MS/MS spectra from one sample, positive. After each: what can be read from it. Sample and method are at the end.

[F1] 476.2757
strong (>30%): 433.2324 [C19H39NaO7P+ loss of C2H5N] 313.2745 [C19H37O3+]
medium (5-30%): 476.2738 [C21H44NNaO7P+ precursor] 467.2103 450.2001 449.1991 434.2372 415.2256 364.9690 353.2666 [C19H38NaO4+] 326.9558 314.2787 308.9447 228.9801 195.0036 [C3H9NaO6P+] 120.9656
weak (<5%): 468.2119 435.2385 431.1881 416.2275 411.1818 382.9809 339.2878 337.2723 290.9344 270.9263 246.9900 210.9712 190.9627 176.9911 172.9513 154.9424 136.9285
Tentatively the lipid LPE 16:0 (C21H44NO7P, [M+Na]+). tR 389 s.

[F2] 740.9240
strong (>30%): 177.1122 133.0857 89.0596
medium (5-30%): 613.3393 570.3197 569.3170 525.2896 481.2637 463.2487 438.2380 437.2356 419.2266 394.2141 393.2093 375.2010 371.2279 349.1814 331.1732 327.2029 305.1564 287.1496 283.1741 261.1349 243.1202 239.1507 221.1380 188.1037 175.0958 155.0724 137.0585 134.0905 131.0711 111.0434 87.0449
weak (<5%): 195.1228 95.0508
Fragments with one fitting formula: 89.0596 C4H9O2+. tR 241 s.

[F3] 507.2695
strong (>30%): 507.2685 [C22H45NaO9P+ precursor] 313.2742 [C19H37O3+] 195.0038 176.9924 [C3H7NaO5P+]
medium (5-30%): 489.2657 433.2333 416.2316 415.2215 [C19H37NaO6P+ loss of C3H8O3] 314.2792 269.0400 [C6H15NaO8P+]
weak (<5%): 434.2343 364.9717 315.2786 308.9413 302.0946 196.0079 95.0876
Ion formula C22H45NaO9P+; adduct and structure open. Class: Glycerophospholipids. tR 402 s.

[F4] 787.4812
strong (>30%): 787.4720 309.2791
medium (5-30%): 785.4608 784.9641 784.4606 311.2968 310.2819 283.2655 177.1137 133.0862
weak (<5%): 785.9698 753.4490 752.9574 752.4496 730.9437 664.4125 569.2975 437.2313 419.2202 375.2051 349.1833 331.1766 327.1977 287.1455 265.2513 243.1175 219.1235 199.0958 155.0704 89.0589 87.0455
Fragments with one fitting formula: 89.0589 C4H9O2+. tR 461 s.

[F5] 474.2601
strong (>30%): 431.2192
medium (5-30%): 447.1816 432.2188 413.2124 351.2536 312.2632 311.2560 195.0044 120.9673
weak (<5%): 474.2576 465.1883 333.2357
Ion formula C21H42NNaO7P+; adduct and structure open. This scan alone may not settle the call. tR 366 s.

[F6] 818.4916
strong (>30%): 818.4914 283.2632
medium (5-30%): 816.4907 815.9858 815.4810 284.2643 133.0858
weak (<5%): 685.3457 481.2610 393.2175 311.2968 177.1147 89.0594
Fragments with one fitting formula: 89.0594 C4H9O2+. tR 448 s.

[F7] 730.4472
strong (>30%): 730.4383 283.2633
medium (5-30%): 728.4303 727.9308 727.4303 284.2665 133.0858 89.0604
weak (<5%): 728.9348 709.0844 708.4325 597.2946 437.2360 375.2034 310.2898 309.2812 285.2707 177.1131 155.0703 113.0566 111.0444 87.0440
Fragments with one fitting formula: 89.0604 C4H9O2+. tR 455 s.

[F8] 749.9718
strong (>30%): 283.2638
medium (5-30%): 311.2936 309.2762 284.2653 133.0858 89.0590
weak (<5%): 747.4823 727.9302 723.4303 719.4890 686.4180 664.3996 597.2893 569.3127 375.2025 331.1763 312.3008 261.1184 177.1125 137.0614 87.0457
Fragments with one fitting formula: 89.0590 C4H9O2+. tR 459 s.

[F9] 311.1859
strong (>30%): 209.1180 [C12H17O3+]
medium (5-30%): 237.1133 210.1214 191.1072 [C12H15O2+] 181.1239 153.0554 [C8H9O3+] 135.0438 [C8H7O2+] 111.0448 [C6H7O2+]
weak (<5%): 211.1203 163.1105 125.0617
Tentative composition C17H27O5+. This scan alone may not settle the call. tR 325 s.

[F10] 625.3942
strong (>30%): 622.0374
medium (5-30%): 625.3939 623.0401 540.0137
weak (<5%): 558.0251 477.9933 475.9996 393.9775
Tentative composition C34H57O10+. This spectrum alone may not be enough to confirm it. Some main peaks are unassigned, so the spectrum may be mixed. tR 517 s.

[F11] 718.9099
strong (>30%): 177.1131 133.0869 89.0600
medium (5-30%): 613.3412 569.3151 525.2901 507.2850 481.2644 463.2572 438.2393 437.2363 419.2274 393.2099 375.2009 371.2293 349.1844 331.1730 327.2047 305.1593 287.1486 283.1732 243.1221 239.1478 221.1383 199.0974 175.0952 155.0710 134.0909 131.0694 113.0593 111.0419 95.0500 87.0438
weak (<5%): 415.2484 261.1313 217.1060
Fragments with one fitting formula: 155.0710 C8H11O3+, 89.0600 C4H9O2+, 87.0438 C4H7O2+. tR 240 s.

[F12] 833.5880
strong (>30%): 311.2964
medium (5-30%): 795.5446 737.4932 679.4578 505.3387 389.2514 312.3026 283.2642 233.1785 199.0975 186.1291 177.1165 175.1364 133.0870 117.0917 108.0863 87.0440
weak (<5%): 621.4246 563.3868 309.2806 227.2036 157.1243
Fragments with one fitting formula: 117.0917 C6H13O2+, 87.0440 C4H7O2+. tR 599 s.

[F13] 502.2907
strong (>30%): 459.2479 [C21H41NaO7P+ loss of C2H5N] 340.2907 339.2895 [C21H39O3+] 164.0092 [C2H8NNaO4P+] 120.9653
medium (5-30%): 502.2868 [C23H46NNaO7P+ precursor] 475.2103 460.2478 361.2643 313.2757 [C22H35N+•] 195.0016 145.9983 [C2H6NNaO3P+] 135.1163 [C10H15+] 121.1010 [C9H13+] 95.0865 83.0853 [C6H11+]
Likely the lipid LPE 18:1 (C23H46NO7P, [M+Na]+). Another ion of the same compound would help confirm this. tR 392 s.

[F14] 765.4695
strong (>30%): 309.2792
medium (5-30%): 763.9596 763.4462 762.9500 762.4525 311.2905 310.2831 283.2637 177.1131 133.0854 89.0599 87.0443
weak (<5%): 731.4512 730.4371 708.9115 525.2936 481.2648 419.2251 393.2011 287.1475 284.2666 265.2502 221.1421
Fragments with one fitting formula: 89.0599 C4H9O2+, 87.0443 C4H7O2+. tR 462 s.

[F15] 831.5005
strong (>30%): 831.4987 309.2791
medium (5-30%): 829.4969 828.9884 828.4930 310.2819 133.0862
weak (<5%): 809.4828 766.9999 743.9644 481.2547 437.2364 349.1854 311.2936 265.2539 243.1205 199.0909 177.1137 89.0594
Fragments with one fitting formula: 89.0594 C4H9O2+. tR 463 s.

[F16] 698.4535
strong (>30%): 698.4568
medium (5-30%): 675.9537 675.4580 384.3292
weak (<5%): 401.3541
Reads as siloxane background ion. This scan alone may not settle the call. tR 568 s.

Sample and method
Organism or sample type: Leptospira
Instrument: maXis
Strain: Paris
Method: C18 LC-MS/MS positive mode, maXis
Medium: medium with vitamin B12
Project: Leptospira-media-test
